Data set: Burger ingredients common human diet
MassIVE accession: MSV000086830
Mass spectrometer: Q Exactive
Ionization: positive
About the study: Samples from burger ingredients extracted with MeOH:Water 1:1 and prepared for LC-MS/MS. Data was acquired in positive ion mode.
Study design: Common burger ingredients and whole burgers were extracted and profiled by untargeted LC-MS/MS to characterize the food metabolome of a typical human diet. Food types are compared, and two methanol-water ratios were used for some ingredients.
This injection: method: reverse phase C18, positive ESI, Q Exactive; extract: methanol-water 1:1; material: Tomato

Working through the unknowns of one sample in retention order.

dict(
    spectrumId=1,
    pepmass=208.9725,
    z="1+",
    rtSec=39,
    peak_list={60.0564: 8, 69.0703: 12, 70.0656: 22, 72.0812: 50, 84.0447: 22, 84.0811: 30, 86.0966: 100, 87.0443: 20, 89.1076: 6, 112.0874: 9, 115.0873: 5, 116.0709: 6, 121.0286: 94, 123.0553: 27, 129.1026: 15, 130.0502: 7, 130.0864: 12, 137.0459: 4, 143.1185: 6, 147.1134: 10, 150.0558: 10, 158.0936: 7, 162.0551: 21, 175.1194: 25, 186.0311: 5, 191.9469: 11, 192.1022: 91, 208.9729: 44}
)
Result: Likely inorganic or metal-containing ion. This scan alone may not settle the call. Estimated probability 0.77.

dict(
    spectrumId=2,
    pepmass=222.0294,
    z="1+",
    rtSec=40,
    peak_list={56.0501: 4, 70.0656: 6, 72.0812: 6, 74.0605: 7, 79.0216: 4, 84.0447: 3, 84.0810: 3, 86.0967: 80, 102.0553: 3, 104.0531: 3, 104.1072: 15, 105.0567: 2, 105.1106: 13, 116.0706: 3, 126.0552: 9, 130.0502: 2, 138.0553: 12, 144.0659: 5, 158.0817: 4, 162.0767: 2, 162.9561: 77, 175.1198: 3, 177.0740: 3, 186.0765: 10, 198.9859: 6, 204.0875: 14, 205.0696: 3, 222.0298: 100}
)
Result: [M+K]+ of C5H14NO4P; best candidate, uncertain: Phosphocholine, C[N+](C)(C)CCOP(=O)([O-])O. Estimated probability 0.58.
Possible structures for C5H14NO4P [M+K]+ (probability): Phosphocholine, C[N+](C)(C)CCOP(=O)([O-])O 0.58; not listed 0.42
Peaks: 222.0298: C5H14KNO4P+ precursor; 162.9561: C2H5KO4P+; 104.1072: C5H14NO+; 86.0967: C5H12N+; 84.0447: C4H6NO+; 74.0605: C3H8NO+; 72.0812: C4H10N+; 70.0656: C4H8N+; 56.0501: C3H6N+

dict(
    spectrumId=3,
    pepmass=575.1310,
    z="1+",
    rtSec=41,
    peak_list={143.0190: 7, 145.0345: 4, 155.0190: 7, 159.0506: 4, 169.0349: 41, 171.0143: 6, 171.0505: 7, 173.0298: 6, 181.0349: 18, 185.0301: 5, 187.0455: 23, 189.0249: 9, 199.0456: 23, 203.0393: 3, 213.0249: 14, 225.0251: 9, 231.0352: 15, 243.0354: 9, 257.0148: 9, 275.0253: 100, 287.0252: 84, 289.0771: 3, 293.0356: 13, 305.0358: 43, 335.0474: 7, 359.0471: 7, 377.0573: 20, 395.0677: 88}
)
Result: Formula candidates: C29H23N2O11+ 0.13. Neutral losses: C6H12O6 to 395.0677.

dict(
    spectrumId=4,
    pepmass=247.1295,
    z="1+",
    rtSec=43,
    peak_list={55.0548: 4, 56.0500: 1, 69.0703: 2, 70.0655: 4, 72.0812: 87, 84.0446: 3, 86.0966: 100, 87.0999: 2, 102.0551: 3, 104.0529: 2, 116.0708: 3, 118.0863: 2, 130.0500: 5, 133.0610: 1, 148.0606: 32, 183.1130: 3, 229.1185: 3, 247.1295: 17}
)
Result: Likely Val-Glu, CC(C)C(N)C(=O)NC(CCC(=O)O)C(=O)O or a close isomer (C10H18N2O5, [M+H]+). Estimated probability 0.73.
Possible structures for C10H18N2O5 [M+H]+ (probability): Val-Glu, CC(C)C(N)C(=O)NC(CCC(=O)O)C(=O)O 0.73; not listed 0.27
Peaks: 247.1295: C10H19N2O5+ precursor; 148.0606: C5H10NO4+; 130.0500: C5H8NO3+; 86.0966: C5H12N+; 72.0812: C4H10N+; 70.0655: C4H8N+

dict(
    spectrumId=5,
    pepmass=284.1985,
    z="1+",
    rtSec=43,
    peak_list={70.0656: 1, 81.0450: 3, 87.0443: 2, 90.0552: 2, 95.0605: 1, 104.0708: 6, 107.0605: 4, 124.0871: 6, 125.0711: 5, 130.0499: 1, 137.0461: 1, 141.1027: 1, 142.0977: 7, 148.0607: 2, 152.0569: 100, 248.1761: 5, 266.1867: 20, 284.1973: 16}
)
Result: Low-mass fragments fit 142.0977 C6H12N3O+, 125.0711 C6H9N2O+, 124.0871 C6H10N3+, 104.0708 C4H10NO2+.

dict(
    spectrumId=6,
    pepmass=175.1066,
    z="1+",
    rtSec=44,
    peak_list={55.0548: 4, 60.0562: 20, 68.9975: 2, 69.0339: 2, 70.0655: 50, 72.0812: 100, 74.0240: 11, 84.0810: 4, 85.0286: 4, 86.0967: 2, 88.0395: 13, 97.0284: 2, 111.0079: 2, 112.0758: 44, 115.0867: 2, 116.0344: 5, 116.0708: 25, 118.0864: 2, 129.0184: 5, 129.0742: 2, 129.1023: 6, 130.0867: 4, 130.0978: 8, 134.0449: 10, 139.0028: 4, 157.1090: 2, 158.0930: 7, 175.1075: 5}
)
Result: Tentatively Gly-Val, CC(C)C(NC(=O)CN)C(=O)O or a related isomer (C7H14N2O3, [M+H]+). Estimated probability 0.59.
Possible structures for C7H14N2O3 [M+H]+ (probability): Gly-Val, CC(C)C(NC(=O)CN)C(=O)O 0.30; not listed 0.70
Peaks: 175.1075: C7H15N2O3+ precursor; 129.1023: C6H13N2O+; 116.0708: C5H10NO2+; 116.0344: C4H6NO3+; 112.0758: C6H10NO+; 88.0395: C3H6NO2+; 85.0286: C4H5O2+; 84.0810: C5H10N+; 74.0240: C2H4NO2+; 72.0812: C4H10N+; 70.0655: C4H8N+; 55.0548: C4H7+

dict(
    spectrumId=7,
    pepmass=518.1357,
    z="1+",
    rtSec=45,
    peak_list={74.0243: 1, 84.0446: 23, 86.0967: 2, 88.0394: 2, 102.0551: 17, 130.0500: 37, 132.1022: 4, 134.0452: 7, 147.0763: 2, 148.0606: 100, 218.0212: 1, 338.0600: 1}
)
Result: Formula candidates: C30H20N3O6+ 0.34. Low-mass fragments fit 148.0606 C5H10NO4+, 130.0500 C5H8NO3+, 102.0551 C4H8NO2+, 84.0446 C4H6NO+. Commonly read as 84.0446 (glutamate or glutamine fragment), though other structures fit.

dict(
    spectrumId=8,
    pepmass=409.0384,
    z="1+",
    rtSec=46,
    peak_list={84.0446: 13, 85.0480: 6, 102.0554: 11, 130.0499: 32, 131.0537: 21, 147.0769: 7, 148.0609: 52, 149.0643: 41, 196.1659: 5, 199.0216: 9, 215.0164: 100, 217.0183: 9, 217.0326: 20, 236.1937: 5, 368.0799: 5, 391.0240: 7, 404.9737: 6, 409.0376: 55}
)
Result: Low-mass fragments fit 148.0609 C5H10NO4+, 147.0769 C5H11N2O3+, 130.0499 C5H8NO3+, 102.0554 C4H8NO2+, 84.0446 C4H6NO+.

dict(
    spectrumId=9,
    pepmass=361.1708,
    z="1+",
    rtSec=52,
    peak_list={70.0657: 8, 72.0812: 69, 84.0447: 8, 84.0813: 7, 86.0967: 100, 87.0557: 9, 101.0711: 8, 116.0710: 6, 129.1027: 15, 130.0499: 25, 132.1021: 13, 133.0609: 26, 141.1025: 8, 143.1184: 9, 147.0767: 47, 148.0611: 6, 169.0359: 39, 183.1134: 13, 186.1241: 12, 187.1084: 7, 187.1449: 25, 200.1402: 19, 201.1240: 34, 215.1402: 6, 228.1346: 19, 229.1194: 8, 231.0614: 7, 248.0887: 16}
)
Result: C14H25N4O7+; most likely C14H24N4O7 as [M+H]+. No structure assigned. Estimated probability 0.93.
Possible structures for C14H24N4O7 [M+H]+ (probability): Glu-Val-Asn, CC(C)C(NC(=O)C(N)CCC(=O)O)C(=O)NC(CC(N)=O)C(=O)O 0.09; Glu-Asn-Val, CC(C)C(NC(=O)C(CC(N)=O)NC(=O)C(N)CCC(=O)O)C(=O)O 0.03; not listed 0.88
Peaks: 248.0887: C8H14N3O6+; 231.0614: C8H11N2O6+; 229.1194: C10H17N2O4+; 228.1346: C10H18N3O3+; 215.1402: C10H19N2O3+; 201.1240: C9H17N2O3+; 200.1402: C9H18N3O2+; 187.1449: C9H19N2O2+; 187.1084: C8H15N2O3+; 186.1241: C8H16N3O2+; 183.1134: C9H15N2O2+; 169.0359: C5H5N4O3+; 148.0611: C5H10NO4+; 147.0767: C5H11N2O3+; 143.1184: C7H15N2O+; 141.1025: C7H13N2O+; 133.0609: C4H9N2O3+; 132.1021: C6H14NO2+; 130.0499: C5H8NO3+; 129.1027: C6H13N2O+; 116.0710: C5H10NO2+; 101.0711: C4H9N2O+; 87.0557: C3H7N2O+; 86.0967: C5H12N+; 84.0813: C5H10N+; 84.0447: C4H6NO+; 72.0812: C4H10N+; 70.0657: C4H8N+

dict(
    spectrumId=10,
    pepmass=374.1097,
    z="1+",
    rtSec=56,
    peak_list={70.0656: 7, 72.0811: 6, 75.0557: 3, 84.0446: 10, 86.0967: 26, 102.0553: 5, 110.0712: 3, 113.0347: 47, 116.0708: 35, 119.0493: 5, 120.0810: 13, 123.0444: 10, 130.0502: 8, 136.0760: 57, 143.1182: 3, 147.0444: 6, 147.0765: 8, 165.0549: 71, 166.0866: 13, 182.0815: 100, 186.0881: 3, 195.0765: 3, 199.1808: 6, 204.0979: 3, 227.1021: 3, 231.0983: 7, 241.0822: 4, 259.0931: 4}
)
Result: Formula candidates: C16H16N5O6+ 0.43. Low-mass fragments fit 166.0866 C9H12NO2+, 147.0765 C5H11N2O3+, 136.0760 C8H10NO+, 130.0502 C5H8NO3+, 123.0444 C7H7O2+, 120.0810 C8H10N+, 116.0708 C5H10NO2+, 113.0347 C4H5N2O2+, 86.0967 C5H12N+, 84.0446 C4H6NO+, 72.0811 C4H10N+, 70.0656 C4H8N+. Commonly read as 136.0760 (tyrosine immonium), 86.0967 (leucine or isoleucine immonium), though other structures fit.

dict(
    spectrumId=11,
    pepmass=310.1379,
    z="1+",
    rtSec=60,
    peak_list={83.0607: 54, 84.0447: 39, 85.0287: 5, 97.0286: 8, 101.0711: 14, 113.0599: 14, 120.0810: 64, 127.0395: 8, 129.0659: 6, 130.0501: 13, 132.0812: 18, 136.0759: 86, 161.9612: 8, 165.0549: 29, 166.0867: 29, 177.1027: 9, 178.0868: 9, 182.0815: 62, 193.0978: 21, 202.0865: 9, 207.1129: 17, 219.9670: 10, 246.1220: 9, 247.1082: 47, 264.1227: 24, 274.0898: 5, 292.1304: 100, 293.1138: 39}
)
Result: Low-mass fragments fit 166.0867 C9H12NO2+, 136.0759 C8H10NO+, 132.0812 C9H10N+, 130.0501 C5H8NO3+, 129.0659 C5H9N2O2+, 127.0395 C6H7O3+, 120.0810 C8H10N+, 113.0599 C6H9O2+, 101.0711 C4H9N2O+, 97.0286 C5H5O2+, 85.0287 C4H5O2+, 84.0447 C4H6NO+, 83.0607 C4H7N2+. Commonly read as 136.0759 (tyrosine immonium), 120.0810 (phenylalanine immonium), 84.0447 (glutamate or glutamine fragment), though other structures fit.

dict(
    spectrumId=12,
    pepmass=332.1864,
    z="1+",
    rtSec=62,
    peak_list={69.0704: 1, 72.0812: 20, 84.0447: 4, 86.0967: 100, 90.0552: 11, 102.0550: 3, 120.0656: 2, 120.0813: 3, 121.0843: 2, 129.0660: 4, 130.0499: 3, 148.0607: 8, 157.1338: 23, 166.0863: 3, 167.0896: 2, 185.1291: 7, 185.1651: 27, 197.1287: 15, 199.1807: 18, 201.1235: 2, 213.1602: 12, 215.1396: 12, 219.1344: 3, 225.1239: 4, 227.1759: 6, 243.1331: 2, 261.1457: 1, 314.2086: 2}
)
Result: Low-mass fragments fit 157.1338 C8H17N2O+, 148.0607 C5H10NO4+, 90.0552 C3H8NO2+, 86.0967 C5H12N+, 72.0812 C4H10N+. Commonly read as 86.0967 (leucine or isoleucine immonium), though other structures fit.

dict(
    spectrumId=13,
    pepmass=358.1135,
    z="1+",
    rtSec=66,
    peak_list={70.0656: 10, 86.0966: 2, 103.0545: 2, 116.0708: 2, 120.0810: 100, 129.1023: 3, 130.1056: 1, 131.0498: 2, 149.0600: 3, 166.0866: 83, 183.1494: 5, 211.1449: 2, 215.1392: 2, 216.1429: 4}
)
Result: C15H20NO9+; most likely C15H19NO9 as [M+H]+. No structure assigned. Likely class: Carboxylic acids and derivatives. Estimated probability 0.89.
Possible structures for C15H19NO9 [M+H]+ (probability): O=C(O)C(Cc1ccccc1)NC(=O)C(O)C(O)C(O)C(O)C(=O)O (in silico) 0.17; not listed 0.83
Peaks: 166.0866: C9H12NO2+; 120.0810: C8H10N+; 70.0656: C4H8N+

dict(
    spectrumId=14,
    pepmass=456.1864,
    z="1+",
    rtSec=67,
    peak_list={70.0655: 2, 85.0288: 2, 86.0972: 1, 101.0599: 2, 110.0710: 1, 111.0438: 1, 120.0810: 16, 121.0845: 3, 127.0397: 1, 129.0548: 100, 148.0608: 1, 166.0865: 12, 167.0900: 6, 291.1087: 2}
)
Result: Ion formula probably C21H30NO10+. Estimated probability 0.76.
Peaks: 166.0865: C9H12NO2+; 129.0548: C6H9O3+

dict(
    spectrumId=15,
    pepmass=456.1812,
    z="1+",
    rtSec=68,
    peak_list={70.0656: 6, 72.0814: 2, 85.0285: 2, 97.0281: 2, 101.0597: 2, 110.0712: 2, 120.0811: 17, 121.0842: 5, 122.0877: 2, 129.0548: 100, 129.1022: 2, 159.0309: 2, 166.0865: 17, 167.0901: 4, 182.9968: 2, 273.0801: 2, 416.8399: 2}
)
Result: Formula candidates: C20H30N3O7S+ 0.12. Low-mass fragments fit 129.0548 C6H9O3+, 120.0811 C8H10N+, 70.0656 C4H8N+. Commonly read as 120.0811 (phenylalanine immonium), though other structures fit.

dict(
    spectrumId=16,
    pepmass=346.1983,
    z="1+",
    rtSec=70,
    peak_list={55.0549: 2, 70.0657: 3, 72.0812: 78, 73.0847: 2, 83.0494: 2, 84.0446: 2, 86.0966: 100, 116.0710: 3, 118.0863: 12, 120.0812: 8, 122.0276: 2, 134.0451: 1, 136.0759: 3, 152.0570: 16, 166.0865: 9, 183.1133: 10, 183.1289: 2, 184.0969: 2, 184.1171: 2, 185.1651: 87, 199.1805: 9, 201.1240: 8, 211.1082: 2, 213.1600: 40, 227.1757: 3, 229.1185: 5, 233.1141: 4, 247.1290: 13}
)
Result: Tentatively Leu-Asp-Val, CC(C)CC(N)C(=O)NC(CC(=O)O)C(=O)NC(C(=O)O)C(C)C or a related isomer (C15H27N3O6, [M+H]+). Estimated probability 0.51.
Peaks: 247.1290: C10H19N2O5+; 229.1185: C10H17N2O4+; 213.1600: C11H21N2O2+; 201.1240: C9H17N2O3+; 199.1805: C11H23N2O+; 185.1651: C10H21N2O+; 183.1133: C9H15N2O2+; 166.0865: C9H12NO2+; 120.0812: C8H10N+; 118.0863: C5H12NO2+; 86.0966: C5H12N+; 72.0812: C4H10N+

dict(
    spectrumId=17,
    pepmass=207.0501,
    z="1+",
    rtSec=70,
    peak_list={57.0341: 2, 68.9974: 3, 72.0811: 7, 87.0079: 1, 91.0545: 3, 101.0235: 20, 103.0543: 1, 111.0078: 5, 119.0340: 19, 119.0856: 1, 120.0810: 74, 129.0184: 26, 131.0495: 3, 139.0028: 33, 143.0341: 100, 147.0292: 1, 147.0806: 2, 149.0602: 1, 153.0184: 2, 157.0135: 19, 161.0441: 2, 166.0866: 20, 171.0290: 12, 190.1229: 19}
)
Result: Neutral losses: 2 H2O to 171.0290, CH2O2 + H2O to 143.0341. Low-mass fragments fit 143.0341 C6H7O4+, 129.0184 C5H5O4+, 119.0340 C4H7O4+, 101.0235 C4H5O3+.

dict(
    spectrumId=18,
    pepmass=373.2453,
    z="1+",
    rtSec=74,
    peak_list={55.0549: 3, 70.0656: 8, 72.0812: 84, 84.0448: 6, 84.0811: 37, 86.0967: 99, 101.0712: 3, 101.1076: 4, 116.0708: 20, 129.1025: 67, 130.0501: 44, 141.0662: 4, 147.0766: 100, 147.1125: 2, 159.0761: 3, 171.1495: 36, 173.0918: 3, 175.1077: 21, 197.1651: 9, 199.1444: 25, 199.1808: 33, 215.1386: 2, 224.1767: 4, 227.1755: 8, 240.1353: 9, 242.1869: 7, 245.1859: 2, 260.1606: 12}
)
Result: Tentatively Ile-Ile-Gln, CCC(C)C(N)C(=O)NC(C(=O)NC(CCC(N)=O)C(=O)O)C(C)CC or a related isomer (C17H32N4O5, [M+H]+). Estimated probability 0.52.
Possible structures for C17H32N4O5 [M+H]+ (probability): Ile-Ile-Gln, CCC(C)C(N)C(=O)NC(C(=O)NC(CCC(N)=O)C(=O)O)C(C)CC 0.16; Ile-Leu-Gln, CCC(C)C(N)C(=O)NC(CC(C)C)C(=O)NC(CCC(N)=O)C(=O)O 0.05; Leu-Ile-Gln, CCC(C)C(NC(=O)C(N)CC(C)C)C(=O)NC(CCC(N)=O)C(=O)O 0.04; Leu-Leu-Gln, CC(C)CC(N)C(=O)NC(CC(C)C)C(=O)NC(CCC(N)=O)C(=O)O 0.04; not listed 0.71
Peaks: 260.1606: C11H22N3O4+; 242.1869: C12H24N3O2+; 240.1353: C11H18N3O3+; 227.1755: C12H23N2O2+; 199.1808: C11H23N2O+; 199.1444: C10H19N2O2+; 197.1651: C11H21N2O+; 175.1077: C7H15N2O3+; 171.1495: C9H19N2O+; 147.0766: C5H11N2O3+; 141.0662: C6H9N2O2+; 130.0501: C5H8NO3+; 129.1025: C6H13N2O+; 116.0708: C5H10NO2+; 101.1076: C5H13N2+; 86.0967: C5H12N+; 84.0811: C5H10N+; 84.0448: C4H6NO+; 72.0812: C4H10N+; 70.0656: C4H8N+

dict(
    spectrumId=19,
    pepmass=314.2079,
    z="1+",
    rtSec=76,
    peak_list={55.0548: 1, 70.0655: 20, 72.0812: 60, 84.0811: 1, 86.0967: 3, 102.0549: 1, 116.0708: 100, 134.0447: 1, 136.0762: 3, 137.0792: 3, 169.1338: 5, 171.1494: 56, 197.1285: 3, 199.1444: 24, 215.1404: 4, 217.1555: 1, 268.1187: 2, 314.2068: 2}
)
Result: Tentatively Val-Val-Pro, CC(C)C(N)C(=O)NC(C(=O)N1CCCC1C(=O)O)C(C)C or a related isomer (C15H27N3O4, [M+H]+). Estimated probability 0.61.
Possible structures for C15H27N3O4 [M+H]+ (probability): Val-Val-Pro, CC(C)C(N)C(=O)NC(C(=O)N1CCCC1C(=O)O)C(C)C 0.61; not listed 0.39
Peaks: 314.2068: C15H28N3O4+ precursor; 199.1444: C10H19N2O2+; 171.1494: C9H19N2O+; 169.1338: C9H17N2O+; 116.0708: C5H10NO2+; 72.0812: C4H10N+; 70.0655: C4H8N+
